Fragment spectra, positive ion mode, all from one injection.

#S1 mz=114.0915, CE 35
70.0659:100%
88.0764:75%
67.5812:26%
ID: Likely formula C6H11NO ([M+H]+, ion C6H12NO+). The spectrum may be mixed. Elutes at 20.5 min.
Peaks:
  70.0659: C4H8N+
  88.0764: C4H10NO+
Chance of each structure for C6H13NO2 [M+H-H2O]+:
  4-(2-Hydroxyethyl)morpholine, OCCN1CCOCC1, p=0.16
  something else, p=0.84

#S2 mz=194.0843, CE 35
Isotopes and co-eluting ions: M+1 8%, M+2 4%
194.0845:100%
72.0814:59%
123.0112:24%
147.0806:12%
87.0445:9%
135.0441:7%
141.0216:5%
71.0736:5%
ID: Ion formula probably C7H16NO3S+. Elutes at 20.4 min.
Peaks:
  72.0814: C4H10N+
  87.0445: C4H7O2+
  123.0112: C3H7O3S+
  194.0845: C7H16NO3S+ (precursor)

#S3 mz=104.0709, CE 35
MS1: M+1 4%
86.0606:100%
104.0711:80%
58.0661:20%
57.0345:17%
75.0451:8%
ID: [M+H]+ of C4H9NO2; best candidate, uncertain: 3-aminoisobutanoic acid, CC(CN)C(=O)O. Elutes at 20.4 min.
Peaks:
  57.0345: C3H5O+
  58.0661: C3H8N+
  75.0451: C3H7O2+
  86.0606: C4H8NO+
  104.0711: C4H10NO2+ (precursor)
Chance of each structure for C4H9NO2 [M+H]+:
  3-aminoisobutanoic acid, CC(CN)C(=O)O, p=0.62
  something else, p=0.38

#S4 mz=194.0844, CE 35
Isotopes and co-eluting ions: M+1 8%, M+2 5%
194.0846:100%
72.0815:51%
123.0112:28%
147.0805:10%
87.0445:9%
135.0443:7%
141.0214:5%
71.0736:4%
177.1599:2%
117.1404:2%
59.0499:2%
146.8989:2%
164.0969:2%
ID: Ion formula probably C7H16NO3S+. Elutes at 20.8 min.
Peaks:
  72.0815: C4H10N+
  87.0445: C4H7O2+
  123.0112: C3H7O3S+
  194.0846: C7H16NO3S+ (precursor)

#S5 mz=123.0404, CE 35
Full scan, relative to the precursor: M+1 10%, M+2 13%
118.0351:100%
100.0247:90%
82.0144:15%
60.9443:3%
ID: Reads as magnesium adduct ion (MgC4H7N2O+). Elutes at 20.5 min.

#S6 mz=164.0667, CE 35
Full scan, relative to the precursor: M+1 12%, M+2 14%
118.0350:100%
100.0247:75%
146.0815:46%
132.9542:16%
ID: Reads as magnesium adduct ion (MgC6H10N3O+). Elutes at 20.6 min.

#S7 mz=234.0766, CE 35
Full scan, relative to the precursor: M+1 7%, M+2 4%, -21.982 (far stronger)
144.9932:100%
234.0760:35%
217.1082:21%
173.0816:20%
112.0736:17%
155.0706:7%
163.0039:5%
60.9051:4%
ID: [M+Na]+ of C7H17NO4S; best candidate, uncertain: C[N+](C)(CCO)CCCS(=O)(=O)[O-]. Likely class: Organic sulfonic acids and derivatives. Elutes at 20.4 min.
Peaks:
  112.0736: C4H11NNaO+
  144.9932: C3H6NaO3S+
  163.0039: C3H8NaO4S+
  234.0760: C7H17NNaO4S+ (precursor)
Chance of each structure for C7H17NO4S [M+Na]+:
  C[N+](C)(CCO)CCCS(=O)(=O)[O-], p=0.59
  something else, p=0.41

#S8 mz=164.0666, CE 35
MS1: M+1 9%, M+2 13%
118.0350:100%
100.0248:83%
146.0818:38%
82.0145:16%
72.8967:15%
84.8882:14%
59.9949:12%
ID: Reads as magnesium adduct ion (MgC6H10N3O+). Elutes at 20.2 min.

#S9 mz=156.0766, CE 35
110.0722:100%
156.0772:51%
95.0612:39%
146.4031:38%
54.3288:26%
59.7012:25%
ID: Likely histidine, NC(Cc1c[nH]cn1)C(=O)O or a close isomer (C6H9N3O2, [M+H]+). Likely class: Carboxylic acids and derivatives. The spectrum may be mixed. Elutes at 20.2 min.
Peaks:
  95.0612: C5H7N2+
  110.0722: C5H8N3+
  156.0772: C6H10N3O2+ (precursor)
Chance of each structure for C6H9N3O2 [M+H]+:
  histidine, NC(Cc1c[nH]cn1)C(=O)O, p=0.37
  NC(Cc1cn2n1C2)C(=O)O, p=0.03
  2-amino-3-(4H-pyrazol-3-yl)propanoic acid, NC(CC1=NN=CC1)C(=O)O, p=0.03
  something else, p=0.57

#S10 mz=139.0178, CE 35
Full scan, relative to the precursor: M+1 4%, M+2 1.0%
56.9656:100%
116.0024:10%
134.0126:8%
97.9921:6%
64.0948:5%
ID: Reads as calcium adduct ion (CaC4H7N2O+). A better scan would help confirm this. Elutes at 20.5 min.

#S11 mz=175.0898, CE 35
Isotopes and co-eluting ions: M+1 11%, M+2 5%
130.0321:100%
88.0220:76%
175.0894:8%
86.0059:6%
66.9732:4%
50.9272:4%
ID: [M+H]+ of C7H14N2OS; best candidate, uncertain: N,N-dimethylmorpholine-4-carbothioamide, CN(C)C(=S)N1CCOCC1. Elutes at 20.6 min.
Peaks:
  86.0059: C3H4NS+
  88.0220: C3H6NS+
  130.0321: C5H8NOS+
  175.0894: C7H15N2OS+ (precursor)
Chance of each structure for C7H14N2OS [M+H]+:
  N,N-dimethylmorpholine-4-carbothioamide, CN(C)C(=S)N1CCOCC1, p=0.59
  something else, p=0.41

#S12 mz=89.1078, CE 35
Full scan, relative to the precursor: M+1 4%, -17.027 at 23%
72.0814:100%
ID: Likely formula C4H12N2 ([M+H]+, ion C4H13N2+). Likely class: Organonitrogen compounds. Elutes at 20.6 min.
Peaks:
  72.0814: C4H10N+
Chance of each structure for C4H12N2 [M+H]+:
  Putrescine, NCCCCN, p=0.14
  1,1-Dimethylethylenediamine, CN(C)CCN, p=0.04
  N'-methylpropane-1,3-diamine, CNCCCN, p=0.03
  something else, p=0.79

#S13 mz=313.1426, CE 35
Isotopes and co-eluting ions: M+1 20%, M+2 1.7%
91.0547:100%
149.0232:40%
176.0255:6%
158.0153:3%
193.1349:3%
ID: Likely Benzyl butyl phthalate, CCCCOC(=O)c1ccccc1C(=O)OCc1ccccc1 or a close isomer (C19H20O4, [M+H]+). Likely class: Benzene and substituted derivatives. Elutes at 20.5 min.
Peaks:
  91.0547: C7H7+
  149.0232: C8H5O3+
Chance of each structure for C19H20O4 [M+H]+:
  Benzyl butyl phthalate, CCCCOC(=O)c1ccccc1C(=O)OCc1ccccc1, p=0.86
  something else, p=0.14

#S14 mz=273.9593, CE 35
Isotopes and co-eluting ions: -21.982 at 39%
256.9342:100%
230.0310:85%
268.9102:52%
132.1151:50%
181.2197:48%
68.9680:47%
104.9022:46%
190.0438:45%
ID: Ion formula probably C5H6ClN5NaOS2+. A better scan would help confirm this. Some main peaks are unassigned, so the spectrum may be mixed. Elutes at 20.4 min.

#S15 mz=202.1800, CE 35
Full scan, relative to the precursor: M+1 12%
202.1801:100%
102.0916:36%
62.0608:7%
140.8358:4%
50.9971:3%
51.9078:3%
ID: Likely 4-Hydroxy-1-(2-hydroxyethyl)-2,2,6,6-tetramethylpiperidine, CC1(C)CC(O)CC(C)(C)N1CCO (C11H23NO2, [M+H]+). Elutes at 20.5 min.
Peaks:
  62.0608: C2H8NO+
  102.0916: C5H12NO+
  202.1801: C11H24NO2+ (precursor)
Chance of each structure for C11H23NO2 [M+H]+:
  4-Hydroxy-1-(2-hydroxyethyl)-2,2,6,6-tetramethylpiperidine, CC1(C)CC(O)CC(C)(C)N1CCO, p=0.77
  something else, p=0.23

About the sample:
Sample origin: Mus musculus
Instrument: Thermo Q Exactive Orbitrap
Material: fetal brain
Time: embryonic day 10
Treatment: 13C-glucose infusion of dam for 3 hours
Health: normal pregnancy (euglycemic)
Genotype: wild type dam
Title: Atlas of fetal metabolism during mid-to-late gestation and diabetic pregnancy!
